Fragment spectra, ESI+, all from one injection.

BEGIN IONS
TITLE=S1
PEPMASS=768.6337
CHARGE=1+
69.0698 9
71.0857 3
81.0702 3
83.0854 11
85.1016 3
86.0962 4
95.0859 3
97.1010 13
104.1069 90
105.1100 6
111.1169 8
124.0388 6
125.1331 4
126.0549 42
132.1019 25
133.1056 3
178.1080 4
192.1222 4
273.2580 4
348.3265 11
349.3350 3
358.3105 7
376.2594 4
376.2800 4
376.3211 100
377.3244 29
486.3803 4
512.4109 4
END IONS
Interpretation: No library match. No confident formula. Small ions: 132.1019 C6H14NO2+, 126.0549 C6H8NO2+, 124.0388 C6H6NO2+, 111.1169 C8H15+, 104.1069 C5H14NO+, 97.1010 C7H13+, 83.0854 C6H11+, 69.0698 C5H9+. Often a marker: 104.1069 (choline); isomers are possible. Elutes at 21.9 min.

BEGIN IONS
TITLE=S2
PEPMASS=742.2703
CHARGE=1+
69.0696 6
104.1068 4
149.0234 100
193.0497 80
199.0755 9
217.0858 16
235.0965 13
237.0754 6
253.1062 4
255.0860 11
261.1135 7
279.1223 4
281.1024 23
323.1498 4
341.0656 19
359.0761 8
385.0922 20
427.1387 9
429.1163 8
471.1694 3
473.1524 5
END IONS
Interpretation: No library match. Tentative formulas, best first: C37H44NO15+, score 0.52. Under C37H44NO15+: fragment formulas: 429.1163 C22H21O9+, 427.1387 C23H23O8+, 385.0922 C20H17O8+, 359.0761 C18H15O8+, 341.0656 C18H13O7+, 281.1024 C14H17O6+, 279.1223 C15H19O5+, 255.0860 C12H15O6+, 253.1062 C13H17O5+, 237.0754 C12H13O5+, 235.0965 C13H15O4+, 217.0858 C13H13O3+, 199.0755 C13H11O2+, 193.0497 C10H9O4+, 149.0234 C8H5O3+, 69.0696 C5H9+. Elutes at 17.5 min.

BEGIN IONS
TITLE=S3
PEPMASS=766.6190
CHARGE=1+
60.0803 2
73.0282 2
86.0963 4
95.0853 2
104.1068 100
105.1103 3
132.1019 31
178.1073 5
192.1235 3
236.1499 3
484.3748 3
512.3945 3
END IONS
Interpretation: Likely formula C45H83NO8 ([M+H]+, ion C45H84NO8+). Elutes at 21.4 min.
Peaks:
  104.1068 C5H14NO+
  132.1019 C6H14NO2+
  178.1073 C7H16NO4+

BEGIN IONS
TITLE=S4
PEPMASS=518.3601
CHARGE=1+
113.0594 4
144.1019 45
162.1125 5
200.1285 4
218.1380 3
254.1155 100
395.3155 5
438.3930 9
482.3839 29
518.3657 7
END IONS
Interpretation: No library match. Tentative formulas, best first: C27H53NO6P+, score 0.71. Top candidate: [M+H]+ of C27H52NO6P. Under C27H53NO6P+: fragment formulas: 438.3930 C27H52NO3+, 254.1155 C9H21NO5P+, 200.1285 C10H18NO3+, 162.1125 C7H16NO3+, 144.1019 C7H14NO2+. Elutes at 19.8 min.

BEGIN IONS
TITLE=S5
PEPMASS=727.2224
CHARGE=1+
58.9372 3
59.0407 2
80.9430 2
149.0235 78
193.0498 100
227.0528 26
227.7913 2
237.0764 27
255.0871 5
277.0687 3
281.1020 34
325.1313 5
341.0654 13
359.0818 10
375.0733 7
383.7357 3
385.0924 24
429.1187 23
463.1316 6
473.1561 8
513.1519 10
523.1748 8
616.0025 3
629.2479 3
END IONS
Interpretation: Ion formula probably C36H39O16+. Another ion of the same compound would help confirm this. Elutes at 15.1 min.
Peaks:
  149.0235 C8H5O3+
  193.0498 C10H9O4+
  237.0764 C12H13O5+
  281.1020 C14H17O6+
  341.0654 C18H13O7+
  359.0818 C11H19O13+
  385.0924 C20H17O8+
  429.1187 C22H21O9+

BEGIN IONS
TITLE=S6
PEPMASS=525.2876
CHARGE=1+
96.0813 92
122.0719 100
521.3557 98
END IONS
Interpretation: Ion formula C22H46NaO12+; adduct and structure open. Another ion of the same compound would help confirm this. Elutes at 5.8 min.

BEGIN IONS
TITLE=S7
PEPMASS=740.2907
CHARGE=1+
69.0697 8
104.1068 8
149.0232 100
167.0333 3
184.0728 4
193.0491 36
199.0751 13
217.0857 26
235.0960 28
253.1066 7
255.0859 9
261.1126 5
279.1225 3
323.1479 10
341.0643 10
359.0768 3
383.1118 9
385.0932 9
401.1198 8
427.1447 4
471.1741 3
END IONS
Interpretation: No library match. Tentative formulas, best first: C38H46NO14+, score 0.52. Under C38H46NO14+: fragments: 383.1118 C21H19O7+, 341.0643 C18H13O7+, 323.1479 C17H23O6+, 261.1126 C15H17O4+, 255.0859 C12H15O6+, 253.1066 C13H17O5+, 235.0960 C13H15O4+, 217.0857 C13H13O3+, 199.0751 C13H11O2+, 193.0491 C10H9O4+, 149.0232 C8H5O3+, 104.1068 C5H14NO+, 69.0697 C5H9+. Elutes at 18.7 min.

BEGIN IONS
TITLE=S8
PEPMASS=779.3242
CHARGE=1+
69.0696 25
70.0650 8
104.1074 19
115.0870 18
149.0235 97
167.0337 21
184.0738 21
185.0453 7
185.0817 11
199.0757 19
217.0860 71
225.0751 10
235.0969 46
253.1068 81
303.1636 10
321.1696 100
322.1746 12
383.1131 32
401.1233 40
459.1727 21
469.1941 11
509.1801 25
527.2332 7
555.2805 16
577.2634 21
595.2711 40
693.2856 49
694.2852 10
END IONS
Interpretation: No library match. No confident formula. Small ions: 70.0650 C4H8N+, 69.0696 C5H9+. Elutes at 19.7 min.

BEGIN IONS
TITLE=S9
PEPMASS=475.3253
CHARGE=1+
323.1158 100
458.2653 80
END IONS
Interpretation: Ion formula C24H44N4NaO4+; adduct and structure open. Another ion of the same compound would help confirm this. Elutes at 7.0 min.

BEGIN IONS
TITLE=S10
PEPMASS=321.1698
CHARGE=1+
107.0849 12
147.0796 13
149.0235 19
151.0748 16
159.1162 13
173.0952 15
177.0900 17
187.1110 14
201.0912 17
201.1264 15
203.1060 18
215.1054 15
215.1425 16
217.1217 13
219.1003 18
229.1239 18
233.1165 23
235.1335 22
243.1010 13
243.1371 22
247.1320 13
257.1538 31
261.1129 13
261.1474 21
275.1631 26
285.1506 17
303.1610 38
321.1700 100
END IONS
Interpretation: Likely formula C18H24O5 ([M+H]+, ion C18H25O5+). Elutes at 11.3 min.
Peaks:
  107.0849 C8H11+
  147.0796 C10H11O+
  149.0235 C8H5O3+
  151.0748 C9H11O2+
  159.1162 C12H15+
  173.0952 C12H13O+
  177.0900 C11H13O2+
  187.1110 C13H15O+
  201.0912 C13H13O2+
  201.1264 C14H17O+
  203.1060 C13H15O2+
  215.1054 C14H15O2+
  215.1425 C15H19O+
  217.1217 C14H17O2+
  233.1165 C14H17O3+
  235.1335 C14H19O3+
  243.1010 C15H15O3+
  243.1371 C16H19O2+
  247.1320 C15H19O3+
  257.1538 C17H21O2+
  261.1474 C16H21O3+
  275.1631 C17H23O3+
  321.1700 C18H25O5+ (precursor)

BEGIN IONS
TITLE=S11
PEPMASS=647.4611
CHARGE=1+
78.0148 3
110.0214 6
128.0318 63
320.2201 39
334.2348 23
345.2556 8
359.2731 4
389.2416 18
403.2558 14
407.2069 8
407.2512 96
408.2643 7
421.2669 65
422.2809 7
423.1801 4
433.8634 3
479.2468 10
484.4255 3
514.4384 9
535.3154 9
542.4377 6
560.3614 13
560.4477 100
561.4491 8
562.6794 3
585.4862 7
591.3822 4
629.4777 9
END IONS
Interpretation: Likely formula C35H64N2O7 ([M+Na]+, ion C35H64N2NaO7+). Likely class: Carboxylic acids and derivatives. This scan alone may not settle the call. Elutes at 22.6 min.
Candidates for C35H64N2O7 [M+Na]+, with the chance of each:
  CCCCC=CCCCCCCCC(=O)OC(CCCCCCCC)CCCCCCC(=O)NCC(=O)NC(CO)C(=O)O 18%
  CC(C)CCCCCCCC=CCCC(=O)OC(CCCCCCCCCC(C)C)CC(=O)NCC(=O)NC(CO)C(=O)O (in silico) 7%
  CCCCCC=CCCCCCCCC(=O)OC(CCCCCCC)CCCCCCC(=O)NCC(=O)NC(CO)C(=O)O 4%
  none of these 71%
Peaks:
  110.0214 C3H5NNaO2+
  128.0318 C3H7NNaO3+
  320.2201 C17H31NNaO3+
  334.2348 C18H33NNaO3+
  389.2416 C20H34N2NaO4+
  403.2558 C21H36N2NaO4+
  407.2512 C20H36N2NaO5+
  421.2669 C21H38N2NaO5+
  542.4377 C29H61NNaO6+

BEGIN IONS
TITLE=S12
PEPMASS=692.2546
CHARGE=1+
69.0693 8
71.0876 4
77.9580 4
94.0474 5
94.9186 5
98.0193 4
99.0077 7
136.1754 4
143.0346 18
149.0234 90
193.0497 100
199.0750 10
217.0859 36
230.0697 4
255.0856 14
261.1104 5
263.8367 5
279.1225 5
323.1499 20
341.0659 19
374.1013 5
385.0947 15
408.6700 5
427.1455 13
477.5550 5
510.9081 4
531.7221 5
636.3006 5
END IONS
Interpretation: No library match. No confident formula. Small ions: 99.0077 C4H3O3+, 69.0693 C5H9+. Elutes at 16.4 min.

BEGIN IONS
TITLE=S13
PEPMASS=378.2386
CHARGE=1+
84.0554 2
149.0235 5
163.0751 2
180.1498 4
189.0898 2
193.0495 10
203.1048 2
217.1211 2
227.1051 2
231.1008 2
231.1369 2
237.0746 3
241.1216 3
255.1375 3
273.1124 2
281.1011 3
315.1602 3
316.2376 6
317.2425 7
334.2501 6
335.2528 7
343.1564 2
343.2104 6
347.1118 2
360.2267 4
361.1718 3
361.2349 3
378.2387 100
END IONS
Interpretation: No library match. No confident formula. Neutral losses: H2O to 360.2267. Small ions: 84.0554 C3H6N3+. Elutes at 8.8 min.

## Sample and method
Source given for the study: environmental samples
Instrument: Q Exactive
Preparation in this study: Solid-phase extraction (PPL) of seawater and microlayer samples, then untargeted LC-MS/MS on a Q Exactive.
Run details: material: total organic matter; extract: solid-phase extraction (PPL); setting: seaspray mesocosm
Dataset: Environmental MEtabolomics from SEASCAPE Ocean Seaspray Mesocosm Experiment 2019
